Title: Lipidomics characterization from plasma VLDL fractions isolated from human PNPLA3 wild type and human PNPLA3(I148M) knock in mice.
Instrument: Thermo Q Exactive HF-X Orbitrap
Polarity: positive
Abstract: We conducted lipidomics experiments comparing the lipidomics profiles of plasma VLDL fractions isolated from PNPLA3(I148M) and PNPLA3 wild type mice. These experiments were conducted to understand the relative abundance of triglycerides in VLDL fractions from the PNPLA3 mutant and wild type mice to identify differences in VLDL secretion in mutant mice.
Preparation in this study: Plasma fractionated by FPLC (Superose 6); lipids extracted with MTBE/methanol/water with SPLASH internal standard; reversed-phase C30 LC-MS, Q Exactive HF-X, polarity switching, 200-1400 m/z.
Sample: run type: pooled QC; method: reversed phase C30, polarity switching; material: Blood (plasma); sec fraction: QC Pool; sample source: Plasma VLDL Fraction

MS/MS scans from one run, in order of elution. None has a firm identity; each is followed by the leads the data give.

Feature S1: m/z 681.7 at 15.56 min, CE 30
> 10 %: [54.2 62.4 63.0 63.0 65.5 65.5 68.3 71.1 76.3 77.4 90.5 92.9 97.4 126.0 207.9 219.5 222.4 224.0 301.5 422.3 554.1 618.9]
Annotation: Composition C42H85N2O4+; not identified further. A better scan would help confirm this.

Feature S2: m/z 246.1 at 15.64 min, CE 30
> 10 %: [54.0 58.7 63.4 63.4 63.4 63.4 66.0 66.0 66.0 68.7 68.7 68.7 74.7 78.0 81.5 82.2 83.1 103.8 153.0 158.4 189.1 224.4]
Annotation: Reads as calcium adduct ion (CaC9H20NO4+). A better scan would help confirm this.

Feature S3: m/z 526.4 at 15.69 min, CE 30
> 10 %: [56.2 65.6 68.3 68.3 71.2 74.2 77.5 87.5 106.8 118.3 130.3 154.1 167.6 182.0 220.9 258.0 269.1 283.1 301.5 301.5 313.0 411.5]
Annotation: Composition C27H60NO8+; not identified further. A better scan would help confirm this.

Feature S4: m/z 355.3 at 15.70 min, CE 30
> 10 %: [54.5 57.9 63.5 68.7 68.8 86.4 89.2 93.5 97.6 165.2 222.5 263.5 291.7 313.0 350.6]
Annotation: Composition C19H40NaO4+; not identified further. Another ion of the same compound would help confirm this.

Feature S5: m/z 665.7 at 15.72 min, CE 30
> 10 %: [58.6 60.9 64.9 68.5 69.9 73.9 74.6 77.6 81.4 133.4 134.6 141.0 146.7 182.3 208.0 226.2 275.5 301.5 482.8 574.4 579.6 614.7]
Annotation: Ion formula probably C42H85N2O3+. A better scan would help confirm this.

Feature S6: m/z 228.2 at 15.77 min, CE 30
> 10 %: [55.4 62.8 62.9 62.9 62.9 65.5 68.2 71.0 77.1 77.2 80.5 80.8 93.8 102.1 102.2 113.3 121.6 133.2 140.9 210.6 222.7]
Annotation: Composition C13H26NO2+; not identified further. A better scan would help confirm this.

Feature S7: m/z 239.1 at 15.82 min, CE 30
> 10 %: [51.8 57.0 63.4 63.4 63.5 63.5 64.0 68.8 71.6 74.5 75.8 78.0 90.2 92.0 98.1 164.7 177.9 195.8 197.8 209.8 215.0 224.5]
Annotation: Composition C10H23O6+; not identified further. A better scan would help confirm this. The spectrum may be mixed.

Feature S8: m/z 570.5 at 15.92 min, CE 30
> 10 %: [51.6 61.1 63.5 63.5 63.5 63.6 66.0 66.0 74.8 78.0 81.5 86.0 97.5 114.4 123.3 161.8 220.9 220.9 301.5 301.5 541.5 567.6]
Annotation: Composition C29H64NO9+; not identified further. A better scan would help confirm this.

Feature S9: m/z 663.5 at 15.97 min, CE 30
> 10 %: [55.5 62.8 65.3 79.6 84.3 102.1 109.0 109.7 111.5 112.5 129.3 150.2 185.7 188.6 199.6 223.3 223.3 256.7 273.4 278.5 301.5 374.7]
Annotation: Composition C42H64O4P+; not identified further. A better scan would help confirm this.

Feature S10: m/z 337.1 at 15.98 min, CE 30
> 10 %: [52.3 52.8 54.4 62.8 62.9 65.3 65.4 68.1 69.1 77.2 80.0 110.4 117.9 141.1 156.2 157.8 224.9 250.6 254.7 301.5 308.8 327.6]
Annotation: Ion formula probably C18H18NaO5+. Another ion of the same compound would help confirm this.

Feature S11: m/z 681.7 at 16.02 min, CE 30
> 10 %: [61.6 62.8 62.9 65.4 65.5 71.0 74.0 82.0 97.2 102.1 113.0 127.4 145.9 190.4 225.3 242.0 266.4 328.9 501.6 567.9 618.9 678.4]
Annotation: Composition C42H85N2O4+; not identified further. A better scan would help confirm this.

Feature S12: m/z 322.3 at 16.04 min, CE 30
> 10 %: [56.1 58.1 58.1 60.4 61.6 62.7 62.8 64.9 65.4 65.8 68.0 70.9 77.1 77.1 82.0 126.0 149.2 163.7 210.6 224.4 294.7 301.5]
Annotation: Ion formula probably C17H40NO4+. A better scan would help confirm this.

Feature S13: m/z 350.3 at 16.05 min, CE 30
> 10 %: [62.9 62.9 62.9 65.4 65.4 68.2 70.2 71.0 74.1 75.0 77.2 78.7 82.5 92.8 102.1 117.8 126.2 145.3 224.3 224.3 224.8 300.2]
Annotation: Composition C19H44NO4+; not identified further. A better scan would help confirm this.

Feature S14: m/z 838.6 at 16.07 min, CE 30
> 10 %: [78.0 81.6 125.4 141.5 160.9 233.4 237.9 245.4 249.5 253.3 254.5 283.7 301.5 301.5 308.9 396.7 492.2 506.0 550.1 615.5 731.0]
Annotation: Composition C46H90NNaO8P+; not identified further. Another ion of the same compound would help confirm this.

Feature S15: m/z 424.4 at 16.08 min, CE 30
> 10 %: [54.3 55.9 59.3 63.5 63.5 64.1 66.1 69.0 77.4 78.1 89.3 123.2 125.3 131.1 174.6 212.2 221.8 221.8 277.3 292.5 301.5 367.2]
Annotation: Ion formula probably C22H50NO6+. A better scan would help confirm this.
